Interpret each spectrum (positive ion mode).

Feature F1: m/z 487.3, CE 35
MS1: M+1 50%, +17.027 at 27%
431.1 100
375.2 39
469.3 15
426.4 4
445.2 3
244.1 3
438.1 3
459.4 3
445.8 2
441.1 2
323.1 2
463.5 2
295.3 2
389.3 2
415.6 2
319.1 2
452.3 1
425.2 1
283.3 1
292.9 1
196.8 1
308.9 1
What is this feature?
Best ion formula, uncertain: C29H44O4P+. The call may need more than this one scan. Elutes at 4623 s.

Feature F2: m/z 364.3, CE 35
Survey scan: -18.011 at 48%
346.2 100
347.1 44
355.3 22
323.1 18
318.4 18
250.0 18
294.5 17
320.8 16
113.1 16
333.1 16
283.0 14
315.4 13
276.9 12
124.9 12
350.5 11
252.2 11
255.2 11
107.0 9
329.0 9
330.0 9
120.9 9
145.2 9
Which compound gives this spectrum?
Best ion formula, uncertain: C18H38NO6+. The call may need more than this one scan. Elutes at 4640 s.

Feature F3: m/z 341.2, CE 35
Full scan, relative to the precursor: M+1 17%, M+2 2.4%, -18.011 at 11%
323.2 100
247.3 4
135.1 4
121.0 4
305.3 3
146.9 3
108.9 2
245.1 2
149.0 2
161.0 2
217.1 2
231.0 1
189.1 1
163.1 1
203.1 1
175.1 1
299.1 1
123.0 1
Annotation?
Best ion formula, uncertain: C23H33O2+. The call may need more than this one scan. Elutes at 4642 s.

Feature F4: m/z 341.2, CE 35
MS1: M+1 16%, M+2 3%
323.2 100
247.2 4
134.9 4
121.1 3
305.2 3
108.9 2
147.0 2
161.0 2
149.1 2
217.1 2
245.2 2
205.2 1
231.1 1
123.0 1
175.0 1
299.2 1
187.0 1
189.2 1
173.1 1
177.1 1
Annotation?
Best ion formula, uncertain: C23H33O2+. The call may need more than this one scan. Elutes at 4644 s.

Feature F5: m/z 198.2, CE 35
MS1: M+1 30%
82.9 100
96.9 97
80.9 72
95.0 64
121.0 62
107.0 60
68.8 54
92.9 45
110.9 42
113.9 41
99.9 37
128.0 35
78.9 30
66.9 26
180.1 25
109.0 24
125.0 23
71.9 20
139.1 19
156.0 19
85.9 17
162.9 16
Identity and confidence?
Best ion formula, uncertain: C12H24NO+. The call may need more than this one scan. Elutes at 4645 s.

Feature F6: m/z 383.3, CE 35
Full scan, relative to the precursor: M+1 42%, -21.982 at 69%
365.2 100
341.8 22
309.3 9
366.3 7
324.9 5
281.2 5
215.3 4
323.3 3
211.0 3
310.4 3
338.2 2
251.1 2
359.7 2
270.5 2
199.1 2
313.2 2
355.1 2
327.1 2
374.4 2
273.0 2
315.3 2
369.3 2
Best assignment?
Best ion formula, uncertain: C25H35O3+. The call may need more than this one scan. Elutes at 4656 s.

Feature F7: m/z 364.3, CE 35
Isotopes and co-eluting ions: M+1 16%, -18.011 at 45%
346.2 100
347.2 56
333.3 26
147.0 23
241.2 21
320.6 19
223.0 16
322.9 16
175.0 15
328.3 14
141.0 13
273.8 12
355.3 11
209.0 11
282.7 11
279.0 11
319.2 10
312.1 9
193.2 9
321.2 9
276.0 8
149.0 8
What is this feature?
Best ion formula, uncertain: C18H38NO6+. The call may need more than this one scan. Elutes at 4665 s.

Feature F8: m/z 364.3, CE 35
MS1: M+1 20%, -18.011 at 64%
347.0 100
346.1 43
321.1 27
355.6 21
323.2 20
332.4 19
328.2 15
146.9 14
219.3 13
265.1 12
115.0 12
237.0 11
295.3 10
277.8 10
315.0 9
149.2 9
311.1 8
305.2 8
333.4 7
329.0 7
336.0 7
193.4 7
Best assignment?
Best ion formula, uncertain: C18H38NO6+. The call may need more than this one scan. Elutes at 4667 s.

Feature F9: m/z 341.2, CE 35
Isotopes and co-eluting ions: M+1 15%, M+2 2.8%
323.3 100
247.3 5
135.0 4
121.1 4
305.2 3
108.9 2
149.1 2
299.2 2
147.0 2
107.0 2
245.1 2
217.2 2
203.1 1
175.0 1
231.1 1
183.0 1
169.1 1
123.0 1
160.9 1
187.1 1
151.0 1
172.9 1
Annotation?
Best ion formula, uncertain: C23H33O2+. The call may need more than this one scan. Elutes at 4669 s.

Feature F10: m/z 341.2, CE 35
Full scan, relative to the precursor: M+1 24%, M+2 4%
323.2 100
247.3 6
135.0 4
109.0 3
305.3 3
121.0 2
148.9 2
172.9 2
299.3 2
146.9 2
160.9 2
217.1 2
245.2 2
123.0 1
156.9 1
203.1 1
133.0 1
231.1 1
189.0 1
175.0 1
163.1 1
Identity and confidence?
Best ion formula, uncertain: C23H33O2+. The call may need more than this one scan. Elutes at 4670 s.

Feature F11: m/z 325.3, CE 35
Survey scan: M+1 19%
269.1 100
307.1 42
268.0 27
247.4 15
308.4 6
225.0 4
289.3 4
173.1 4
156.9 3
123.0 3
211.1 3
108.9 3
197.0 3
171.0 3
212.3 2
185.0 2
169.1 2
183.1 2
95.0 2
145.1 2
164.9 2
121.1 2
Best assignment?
Best ion formula, uncertain: C23H33O+. The call may need more than this one scan. Elutes at 4691 s.

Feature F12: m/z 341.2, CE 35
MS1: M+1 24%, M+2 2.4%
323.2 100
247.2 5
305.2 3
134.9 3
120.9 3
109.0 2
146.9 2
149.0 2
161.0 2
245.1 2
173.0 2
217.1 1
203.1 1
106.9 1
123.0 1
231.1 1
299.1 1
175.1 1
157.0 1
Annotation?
Best ion formula, uncertain: C23H33O2+. The call may need more than this one scan. Elutes at 4695 s.

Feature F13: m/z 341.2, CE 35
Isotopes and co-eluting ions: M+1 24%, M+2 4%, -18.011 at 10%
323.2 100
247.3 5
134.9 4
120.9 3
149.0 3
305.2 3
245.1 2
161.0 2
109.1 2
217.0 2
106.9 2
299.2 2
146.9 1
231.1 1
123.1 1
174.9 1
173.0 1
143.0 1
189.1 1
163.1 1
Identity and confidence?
Best ion formula, uncertain: C23H33O2+. The call may need more than this one scan. Elutes at 4699 s.

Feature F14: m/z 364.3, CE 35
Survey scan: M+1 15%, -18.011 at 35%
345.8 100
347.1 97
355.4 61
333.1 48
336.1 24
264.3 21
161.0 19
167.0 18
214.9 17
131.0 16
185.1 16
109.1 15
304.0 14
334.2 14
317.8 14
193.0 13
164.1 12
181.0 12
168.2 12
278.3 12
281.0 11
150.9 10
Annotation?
Best ion formula, uncertain: C18H38NO6+. The call may need more than this one scan. Elutes at 4715 s.

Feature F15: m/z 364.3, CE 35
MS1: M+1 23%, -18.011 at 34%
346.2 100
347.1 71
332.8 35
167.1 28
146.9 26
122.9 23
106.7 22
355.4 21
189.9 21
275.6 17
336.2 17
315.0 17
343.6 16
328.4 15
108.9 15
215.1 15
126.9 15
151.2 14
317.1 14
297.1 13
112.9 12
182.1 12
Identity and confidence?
Best ion formula, uncertain: C18H38NO6+. The call may need more than this one scan. Elutes at 4720 s.

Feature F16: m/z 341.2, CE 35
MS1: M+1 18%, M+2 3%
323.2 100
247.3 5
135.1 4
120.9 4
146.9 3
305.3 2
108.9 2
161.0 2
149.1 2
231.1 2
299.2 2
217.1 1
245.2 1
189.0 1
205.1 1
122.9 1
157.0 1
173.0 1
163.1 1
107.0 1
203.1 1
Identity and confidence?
Best ion formula, uncertain: C23H33O2+. The call may need more than this one scan. Elutes at 4722 s.

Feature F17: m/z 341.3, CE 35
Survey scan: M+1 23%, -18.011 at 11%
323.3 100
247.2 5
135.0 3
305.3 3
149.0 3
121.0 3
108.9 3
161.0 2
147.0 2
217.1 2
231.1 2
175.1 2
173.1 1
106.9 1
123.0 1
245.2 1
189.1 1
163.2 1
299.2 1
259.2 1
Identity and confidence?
Best ion formula, uncertain: C23H33O2+. The call may need more than this one scan. Elutes at 4724 s.

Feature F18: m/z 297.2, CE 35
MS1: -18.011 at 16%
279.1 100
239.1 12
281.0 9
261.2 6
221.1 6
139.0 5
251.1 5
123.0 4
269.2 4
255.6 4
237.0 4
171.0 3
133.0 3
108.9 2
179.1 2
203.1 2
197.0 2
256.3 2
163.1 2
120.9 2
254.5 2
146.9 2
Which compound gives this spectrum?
Best ion formula, uncertain: C18H33O3+. The call may need more than this one scan. Elutes at 4729 s.

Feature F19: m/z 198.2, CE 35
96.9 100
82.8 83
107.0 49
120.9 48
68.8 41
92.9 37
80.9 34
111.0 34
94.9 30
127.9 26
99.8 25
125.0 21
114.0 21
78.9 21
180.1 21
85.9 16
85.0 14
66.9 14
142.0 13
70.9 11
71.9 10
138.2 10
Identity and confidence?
Best ion formula, uncertain: C12H24NO+. The call may need more than this one scan. Elutes at 4731 s.

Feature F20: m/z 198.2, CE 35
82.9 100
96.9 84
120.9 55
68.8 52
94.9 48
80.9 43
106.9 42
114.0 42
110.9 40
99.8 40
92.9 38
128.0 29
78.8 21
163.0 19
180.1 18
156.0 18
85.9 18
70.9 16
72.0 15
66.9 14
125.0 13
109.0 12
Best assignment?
Best ion formula, uncertain: C12H24NO+. The call may need more than this one scan. Elutes at 4736 s.

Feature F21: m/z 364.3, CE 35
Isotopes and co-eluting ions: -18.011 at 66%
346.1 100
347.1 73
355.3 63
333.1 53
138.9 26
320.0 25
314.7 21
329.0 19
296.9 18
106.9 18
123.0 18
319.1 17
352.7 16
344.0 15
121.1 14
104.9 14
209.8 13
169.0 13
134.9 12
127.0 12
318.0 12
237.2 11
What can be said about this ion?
Best ion formula, uncertain: C18H38NO6+. The call may need more than this one scan. Elutes at 4742 s.

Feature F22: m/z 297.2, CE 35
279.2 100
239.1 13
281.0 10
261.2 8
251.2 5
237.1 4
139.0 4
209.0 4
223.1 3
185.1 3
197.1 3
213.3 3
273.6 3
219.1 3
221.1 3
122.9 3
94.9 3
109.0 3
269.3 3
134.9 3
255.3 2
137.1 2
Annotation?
Best ion formula, uncertain: C18H33O3+. The call may need more than this one scan. The spectrum may be mixed. Elutes at 4743 s.

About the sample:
MS platform: LTQ-FT (Thermo Fisher Scientific)
Sample metadata: a blank or control run
Study: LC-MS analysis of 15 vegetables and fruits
